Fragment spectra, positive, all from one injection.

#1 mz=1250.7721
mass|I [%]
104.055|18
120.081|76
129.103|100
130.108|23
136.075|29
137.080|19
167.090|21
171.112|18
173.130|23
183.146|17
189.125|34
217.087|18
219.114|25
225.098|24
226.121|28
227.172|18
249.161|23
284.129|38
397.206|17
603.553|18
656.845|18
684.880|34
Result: Unassigned. It comes off at 6.5 min.

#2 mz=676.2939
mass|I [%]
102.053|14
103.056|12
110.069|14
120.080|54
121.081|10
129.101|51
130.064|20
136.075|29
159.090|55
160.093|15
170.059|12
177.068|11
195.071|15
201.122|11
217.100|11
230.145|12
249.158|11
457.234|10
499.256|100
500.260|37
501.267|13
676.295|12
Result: By mass alone: 102.053 C4H8NO2+. It comes off at 5.9 min.

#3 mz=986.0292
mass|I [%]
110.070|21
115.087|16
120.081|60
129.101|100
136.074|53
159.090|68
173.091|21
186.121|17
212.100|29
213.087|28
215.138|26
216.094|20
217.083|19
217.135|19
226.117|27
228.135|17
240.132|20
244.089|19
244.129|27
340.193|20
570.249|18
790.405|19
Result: Not annotated. It comes off at 6.5 min.

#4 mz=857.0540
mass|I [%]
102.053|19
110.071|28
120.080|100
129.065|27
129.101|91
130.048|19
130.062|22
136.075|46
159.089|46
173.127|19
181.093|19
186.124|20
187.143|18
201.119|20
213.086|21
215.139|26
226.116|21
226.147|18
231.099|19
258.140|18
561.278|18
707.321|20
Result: No confident match or formula. It comes off at 6.0 min.

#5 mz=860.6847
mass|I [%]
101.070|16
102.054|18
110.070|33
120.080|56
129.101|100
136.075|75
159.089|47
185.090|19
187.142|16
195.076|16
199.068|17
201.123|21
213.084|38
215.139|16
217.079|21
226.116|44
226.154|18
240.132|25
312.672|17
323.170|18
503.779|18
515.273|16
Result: By mass alone: 102.054 C4H8NO2+, 101.070 C4H9N2O+. It comes off at 6.5 min.

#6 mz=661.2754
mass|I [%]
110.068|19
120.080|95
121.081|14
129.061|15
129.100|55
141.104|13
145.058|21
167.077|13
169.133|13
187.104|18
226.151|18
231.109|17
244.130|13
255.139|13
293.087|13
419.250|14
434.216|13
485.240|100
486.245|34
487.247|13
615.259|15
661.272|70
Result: Losses from the precursor: C6H8O6 to 485.240. It comes off at 5.9 min.

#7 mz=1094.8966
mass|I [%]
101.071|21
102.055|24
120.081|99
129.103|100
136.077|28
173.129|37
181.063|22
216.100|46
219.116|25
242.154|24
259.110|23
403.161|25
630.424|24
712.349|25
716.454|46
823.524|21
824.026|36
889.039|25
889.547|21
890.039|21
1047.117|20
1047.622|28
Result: By mass alone: 102.055 C4H8NO2+, 101.071 C4H9N2O+. It comes off at 6.5 min.

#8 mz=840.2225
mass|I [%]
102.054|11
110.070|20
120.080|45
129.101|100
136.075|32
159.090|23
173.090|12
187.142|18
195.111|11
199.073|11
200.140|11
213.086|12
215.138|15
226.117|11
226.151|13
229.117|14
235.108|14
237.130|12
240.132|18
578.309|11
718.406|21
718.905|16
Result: By mass alone: 102.054 C4H8NO2+. It comes off at 6.4 min.

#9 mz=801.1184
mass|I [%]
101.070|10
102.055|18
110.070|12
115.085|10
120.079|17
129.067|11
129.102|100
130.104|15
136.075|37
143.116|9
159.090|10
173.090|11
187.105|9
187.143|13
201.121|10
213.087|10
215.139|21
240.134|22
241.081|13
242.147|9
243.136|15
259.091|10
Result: By mass alone: 115.085 C5H11N2O+, 102.055 C4H8NO2+, 101.070 C4H9N2O+. It comes off at 6.4 min.

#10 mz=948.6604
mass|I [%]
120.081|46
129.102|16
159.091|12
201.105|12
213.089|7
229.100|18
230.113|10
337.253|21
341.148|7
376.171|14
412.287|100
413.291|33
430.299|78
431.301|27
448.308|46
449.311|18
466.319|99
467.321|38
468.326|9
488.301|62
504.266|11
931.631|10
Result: No annotation. It comes off at 6.3 min.

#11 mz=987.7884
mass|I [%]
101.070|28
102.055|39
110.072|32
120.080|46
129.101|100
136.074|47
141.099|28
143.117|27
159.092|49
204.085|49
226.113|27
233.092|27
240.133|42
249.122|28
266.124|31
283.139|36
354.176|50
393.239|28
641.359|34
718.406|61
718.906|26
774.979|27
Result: By mass alone: 102.055 C4H8NO2+, 101.070 C4H9N2O+. It comes off at 6.2 min.

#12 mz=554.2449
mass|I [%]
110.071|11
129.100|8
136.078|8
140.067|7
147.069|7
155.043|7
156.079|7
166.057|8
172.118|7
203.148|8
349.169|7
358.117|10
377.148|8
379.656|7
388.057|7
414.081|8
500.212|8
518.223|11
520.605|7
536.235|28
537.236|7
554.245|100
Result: Losses from the precursor: H2O to 536.235, 2 H2O to 518.223, 3 H2O to 500.212. Tentative formulas, best first: C27H35F3N3O6+, score 0.11. It comes off at 6.1 min.

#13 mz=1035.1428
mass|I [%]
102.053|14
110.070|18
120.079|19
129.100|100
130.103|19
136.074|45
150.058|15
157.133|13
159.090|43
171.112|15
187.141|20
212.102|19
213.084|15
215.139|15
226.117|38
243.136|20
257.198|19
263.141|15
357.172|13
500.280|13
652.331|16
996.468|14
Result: By mass alone: 102.053 C4H8NO2+. It comes off at 6.5 min.

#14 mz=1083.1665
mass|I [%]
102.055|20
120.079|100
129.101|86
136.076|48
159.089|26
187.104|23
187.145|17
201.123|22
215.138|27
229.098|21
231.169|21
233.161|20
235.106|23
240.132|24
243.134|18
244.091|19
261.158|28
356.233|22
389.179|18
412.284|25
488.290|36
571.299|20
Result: By mass alone: 136.076 C8H10NO+, 102.055 C4H8NO2+. Often a marker: 136.076 (tyrosine immonium); isomers are possible. It comes off at 6.4 min.

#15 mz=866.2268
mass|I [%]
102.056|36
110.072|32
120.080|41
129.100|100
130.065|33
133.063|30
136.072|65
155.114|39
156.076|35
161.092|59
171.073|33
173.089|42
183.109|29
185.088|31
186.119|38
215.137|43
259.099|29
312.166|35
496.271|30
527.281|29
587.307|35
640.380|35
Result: By mass alone: 130.065 C9H8N+, 102.056 C4H8NO2+. Often a marker: 130.065 (indole methylene); isomers are possible. It comes off at 5.6 min.

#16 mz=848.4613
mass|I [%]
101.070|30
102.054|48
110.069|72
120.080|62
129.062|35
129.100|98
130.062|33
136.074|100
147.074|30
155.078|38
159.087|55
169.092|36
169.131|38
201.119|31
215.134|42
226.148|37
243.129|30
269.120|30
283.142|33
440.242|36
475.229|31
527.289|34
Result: By mass alone: 102.054 C4H8NO2+, 101.070 C4H9N2O+. It comes off at 5.5 min.

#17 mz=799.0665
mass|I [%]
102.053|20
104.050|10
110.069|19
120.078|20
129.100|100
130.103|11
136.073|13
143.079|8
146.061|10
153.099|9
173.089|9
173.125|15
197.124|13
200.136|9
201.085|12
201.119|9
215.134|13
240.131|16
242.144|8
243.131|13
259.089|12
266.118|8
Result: By mass alone: 102.053 C4H8NO2+. It comes off at 6.6 min.

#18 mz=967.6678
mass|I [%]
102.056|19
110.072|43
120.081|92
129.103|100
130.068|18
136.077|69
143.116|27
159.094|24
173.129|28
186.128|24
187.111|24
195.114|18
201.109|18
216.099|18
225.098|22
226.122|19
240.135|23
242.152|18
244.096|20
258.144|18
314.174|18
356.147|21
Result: By mass alone: 102.056 C4H8NO2+. It comes off at 6.5 min.

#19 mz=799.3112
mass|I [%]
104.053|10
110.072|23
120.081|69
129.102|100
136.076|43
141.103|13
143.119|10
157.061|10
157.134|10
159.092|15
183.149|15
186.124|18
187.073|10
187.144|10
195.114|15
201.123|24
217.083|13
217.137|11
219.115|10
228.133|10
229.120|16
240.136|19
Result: By mass alone: 157.134 C8H17N2O+, 136.076 C8H10NO+. Often a marker: 136.076 (tyrosine immonium); isomers are possible. It comes off at 6.5 min.

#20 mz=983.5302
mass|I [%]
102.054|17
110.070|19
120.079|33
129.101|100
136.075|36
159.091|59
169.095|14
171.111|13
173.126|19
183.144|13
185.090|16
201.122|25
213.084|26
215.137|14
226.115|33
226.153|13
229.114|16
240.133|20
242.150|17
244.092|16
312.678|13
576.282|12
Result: By mass alone: 102.054 C4H8NO2+. It comes off at 6.5 min.

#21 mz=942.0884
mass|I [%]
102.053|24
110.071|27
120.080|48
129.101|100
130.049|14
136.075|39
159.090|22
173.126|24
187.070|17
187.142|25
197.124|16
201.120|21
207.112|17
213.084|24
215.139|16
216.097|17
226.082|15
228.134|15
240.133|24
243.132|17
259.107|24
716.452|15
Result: By mass alone: 102.053 C4H8NO2+. It comes off at 6.4 min.

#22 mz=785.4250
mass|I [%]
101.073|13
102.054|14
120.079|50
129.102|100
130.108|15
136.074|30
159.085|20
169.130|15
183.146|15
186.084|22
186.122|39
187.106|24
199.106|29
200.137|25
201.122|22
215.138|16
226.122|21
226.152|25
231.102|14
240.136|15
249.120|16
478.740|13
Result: By mass alone: 102.054 C4H8NO2+. It comes off at 5.9 min.

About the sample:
Source: Homo sapiens
Mass spectrometer: maXis
Sample: material: gastrointestinal mucosal biopsy or stool; method: aqueous extract, maXis
Data set: Human dataset
